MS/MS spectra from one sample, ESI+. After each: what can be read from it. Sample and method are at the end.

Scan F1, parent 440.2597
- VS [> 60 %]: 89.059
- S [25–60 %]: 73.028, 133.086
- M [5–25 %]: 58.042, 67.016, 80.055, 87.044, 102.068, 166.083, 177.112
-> Formula candidates: C21H39NNaO7+, score 0.12. RT = 12.5 min

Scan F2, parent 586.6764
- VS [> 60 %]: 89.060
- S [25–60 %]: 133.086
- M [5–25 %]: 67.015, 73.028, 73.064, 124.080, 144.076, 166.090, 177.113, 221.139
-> No annotation. RT = 12.5 min

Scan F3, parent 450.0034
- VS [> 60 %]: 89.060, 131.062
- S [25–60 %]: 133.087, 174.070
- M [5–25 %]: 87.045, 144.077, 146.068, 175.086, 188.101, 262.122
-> Unassigned. RT = 12.6 min

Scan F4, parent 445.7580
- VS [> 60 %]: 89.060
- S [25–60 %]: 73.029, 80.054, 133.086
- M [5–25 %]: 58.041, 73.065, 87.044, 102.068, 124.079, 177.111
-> Not annotated. RT = 12.6 min

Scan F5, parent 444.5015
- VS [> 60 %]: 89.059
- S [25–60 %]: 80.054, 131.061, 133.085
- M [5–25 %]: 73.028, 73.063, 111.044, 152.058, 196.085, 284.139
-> No annotation. RT = 12.6 min

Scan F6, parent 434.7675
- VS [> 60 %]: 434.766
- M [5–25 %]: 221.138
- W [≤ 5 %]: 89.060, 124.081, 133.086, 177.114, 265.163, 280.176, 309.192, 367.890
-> No confident match or formula. RT = 12.6 min

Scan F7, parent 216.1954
- VS [> 60 %]: 83.086 [C6H11+ loss of C6H15NO2], 111.080 [C7H11O+ loss of C5H15NO]
- S [25–60 %]: 69.069 [C5H9+ loss of C7H17NO2], 71.083, 85.065 [C5H9O+ loss of C7H17NO], 93.069 [C7H9+ loss of C5H17NO2], 97.064 [C6H9O+ loss of C6H17NO], 97.100 [C7H13+ loss of C5H13NO2], 163.146 [C12H19+ loss of 2 H2O + NH3], 184.026
-> Ion C12H26NO2+, likely [M+NH4]+ of C12H22O2; structure open. RT = 12.6 min.
Ranked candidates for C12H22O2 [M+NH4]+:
- gamma-Dodecalactone, CCCCCCCCC1CCC(=O)O1, p=0.15
- 4-butyl-3-pentyloxetan-2-one, CCCCCC1C(=O)OC1CCCC, p=0.03
- none of these, p=0.82

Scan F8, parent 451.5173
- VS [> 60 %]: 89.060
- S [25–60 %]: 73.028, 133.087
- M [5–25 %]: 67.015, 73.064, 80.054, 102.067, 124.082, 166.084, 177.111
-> Not annotated. RT = 12.6 min

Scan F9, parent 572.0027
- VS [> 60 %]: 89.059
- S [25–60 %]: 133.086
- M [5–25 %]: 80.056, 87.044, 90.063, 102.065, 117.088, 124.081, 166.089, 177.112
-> Unknown. RT = 12.6 min

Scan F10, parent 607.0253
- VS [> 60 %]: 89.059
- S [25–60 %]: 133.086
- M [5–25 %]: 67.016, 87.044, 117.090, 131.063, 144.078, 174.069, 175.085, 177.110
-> Unassigned. RT = 12.6 min

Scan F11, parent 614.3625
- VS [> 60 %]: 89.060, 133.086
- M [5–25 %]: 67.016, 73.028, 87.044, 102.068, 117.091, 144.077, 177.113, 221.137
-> Unknown. RT = 12.7 min

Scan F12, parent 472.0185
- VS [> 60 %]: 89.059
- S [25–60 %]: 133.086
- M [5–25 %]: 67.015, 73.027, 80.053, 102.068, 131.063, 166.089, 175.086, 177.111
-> No annotation. RT = 12.7 min

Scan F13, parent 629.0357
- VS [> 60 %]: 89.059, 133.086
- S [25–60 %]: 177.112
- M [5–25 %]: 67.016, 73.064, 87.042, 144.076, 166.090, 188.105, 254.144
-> Unknown. RT = 12.7 min

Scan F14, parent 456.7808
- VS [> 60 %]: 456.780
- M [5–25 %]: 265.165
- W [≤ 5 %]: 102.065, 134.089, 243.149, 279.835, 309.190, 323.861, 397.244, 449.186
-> No annotation. RT = 12.7 min

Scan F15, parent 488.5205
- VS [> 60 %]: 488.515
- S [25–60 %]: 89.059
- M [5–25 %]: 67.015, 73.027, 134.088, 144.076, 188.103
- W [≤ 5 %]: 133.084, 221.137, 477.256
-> Unassigned. RT = 12.7 min

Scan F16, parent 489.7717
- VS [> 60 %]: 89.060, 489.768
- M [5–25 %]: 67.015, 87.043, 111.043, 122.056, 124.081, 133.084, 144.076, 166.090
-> Unassigned. RT = 12.7 min

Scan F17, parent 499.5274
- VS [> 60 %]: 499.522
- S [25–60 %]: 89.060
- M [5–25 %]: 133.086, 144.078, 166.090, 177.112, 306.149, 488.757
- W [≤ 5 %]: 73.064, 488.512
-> Unassigned. RT = 12.8 min

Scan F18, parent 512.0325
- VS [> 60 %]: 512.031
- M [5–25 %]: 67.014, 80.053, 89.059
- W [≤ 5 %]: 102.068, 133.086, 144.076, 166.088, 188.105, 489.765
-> Unknown. RT = 12.8 min

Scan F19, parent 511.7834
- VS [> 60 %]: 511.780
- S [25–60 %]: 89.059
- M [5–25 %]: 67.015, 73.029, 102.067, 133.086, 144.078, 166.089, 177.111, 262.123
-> Unassigned. RT = 12.8 min

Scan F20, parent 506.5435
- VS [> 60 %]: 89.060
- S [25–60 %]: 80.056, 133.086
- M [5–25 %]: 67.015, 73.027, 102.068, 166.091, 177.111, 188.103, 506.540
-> No annotation. RT = 12.8 min

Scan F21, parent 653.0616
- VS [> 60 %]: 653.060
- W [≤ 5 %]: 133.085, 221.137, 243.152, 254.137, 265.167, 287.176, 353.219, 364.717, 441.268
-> Not annotated. RT = 12.9 min

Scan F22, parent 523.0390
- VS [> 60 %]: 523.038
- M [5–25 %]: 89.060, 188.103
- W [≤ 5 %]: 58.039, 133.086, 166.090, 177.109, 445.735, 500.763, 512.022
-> Not annotated. RT = 12.9 min

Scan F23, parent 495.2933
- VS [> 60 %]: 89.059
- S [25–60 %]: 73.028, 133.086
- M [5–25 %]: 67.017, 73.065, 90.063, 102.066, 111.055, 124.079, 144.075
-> Unassigned. RT = 12.9 min

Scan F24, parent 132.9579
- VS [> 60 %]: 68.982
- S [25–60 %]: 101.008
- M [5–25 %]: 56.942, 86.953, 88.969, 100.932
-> Likely inorganic or metal-containing ion. RT = 12.9 min

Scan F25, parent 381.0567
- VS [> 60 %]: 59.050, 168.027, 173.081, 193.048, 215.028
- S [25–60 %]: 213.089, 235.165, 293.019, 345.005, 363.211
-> Formula candidates: C15H13N2O10+, score 0.10. RT = 13.0 min

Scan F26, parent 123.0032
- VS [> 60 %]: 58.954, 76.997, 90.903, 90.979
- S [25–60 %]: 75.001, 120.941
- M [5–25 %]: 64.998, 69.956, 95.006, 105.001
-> Likely inorganic or metal-containing ion. This scan alone may not settle the call. RT = 13.0 min

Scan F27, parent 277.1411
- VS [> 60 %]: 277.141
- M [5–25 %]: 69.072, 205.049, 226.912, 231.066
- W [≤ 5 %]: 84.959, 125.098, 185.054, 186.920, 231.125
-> The ion is C14H22NaO4+. This ion alone may not settle the call. RT = 13.0 min

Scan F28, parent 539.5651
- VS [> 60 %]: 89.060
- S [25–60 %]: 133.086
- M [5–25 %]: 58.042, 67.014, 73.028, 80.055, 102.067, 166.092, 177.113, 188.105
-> Not annotated. RT = 13.0 min

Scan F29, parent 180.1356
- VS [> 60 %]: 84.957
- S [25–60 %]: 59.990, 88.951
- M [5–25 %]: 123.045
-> The ion is C9H19NNaO+. This ion alone may not settle the call. Much of the strong signal is not assigned to this ion. RT = 13.0 min

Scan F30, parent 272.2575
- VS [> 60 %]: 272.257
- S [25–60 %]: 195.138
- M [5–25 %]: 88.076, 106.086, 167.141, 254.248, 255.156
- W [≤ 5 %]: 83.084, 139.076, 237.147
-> Ion C16H34NO2+, likely [M+H]+ of C16H33NO2; structure open. RT = 13.1 min

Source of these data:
Source: Mus musculus
Instrument: 6545 Q-TOF LC/MS
Latitude and longitude as deposited: 40.00 N, 83.02 W
Extract: chloroform-methanol-water (1:3:1)
Material: bronchoalveolar lavage fluid
Treatment: no ARDS, untreated
Health: healthy
Dataset: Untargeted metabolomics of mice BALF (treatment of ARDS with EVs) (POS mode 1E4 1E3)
